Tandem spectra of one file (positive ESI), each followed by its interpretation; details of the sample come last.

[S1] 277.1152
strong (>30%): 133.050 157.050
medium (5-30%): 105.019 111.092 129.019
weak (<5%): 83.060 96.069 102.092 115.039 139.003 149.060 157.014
Low-mass fragments fit 157.050 C7H9O4+, 133.050 C5H9O4+, 129.019 C5H5O4+, 111.092 C6H11N2+, 105.019 C3H5O4+. It comes off at 788 s.

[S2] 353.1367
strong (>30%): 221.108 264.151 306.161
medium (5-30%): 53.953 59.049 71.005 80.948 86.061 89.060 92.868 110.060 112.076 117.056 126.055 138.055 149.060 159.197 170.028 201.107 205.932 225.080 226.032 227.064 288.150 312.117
Low-mass fragments fit 138.055 C7H8NO2+, 126.055 C6H8NO2+, 112.076 C6H10NO+, 110.060 C6H8NO+, 89.060 C4H9O2+, 86.061 C4H8NO+, 59.049 C3H7O+. It comes off at 794 s.

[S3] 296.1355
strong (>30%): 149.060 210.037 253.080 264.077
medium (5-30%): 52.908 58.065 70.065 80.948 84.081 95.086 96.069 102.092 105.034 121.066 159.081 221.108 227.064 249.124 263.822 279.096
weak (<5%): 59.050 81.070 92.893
Low-mass fragments fit 159.081 C11H11O+, 102.092 C5H12NO+, 95.086 C7H11+, 84.081 C5H10N+, 70.065 C4H8N+, 58.065 C3H8N+. Often a marker: 70.065 (proline immonium); isomers are possible. It comes off at 851 s.

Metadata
Acquired on: Q Exactive
Preparation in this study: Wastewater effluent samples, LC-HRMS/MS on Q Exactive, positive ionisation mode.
Method: positive mode LC-MS/MS Q Exactive
Material: wastewater effluent
Data set: Retrospective Non-target Analysis to Support Regulatory Water Monitoring of Swiss Wastewater
Keywords: wastewater, wastewater effluent
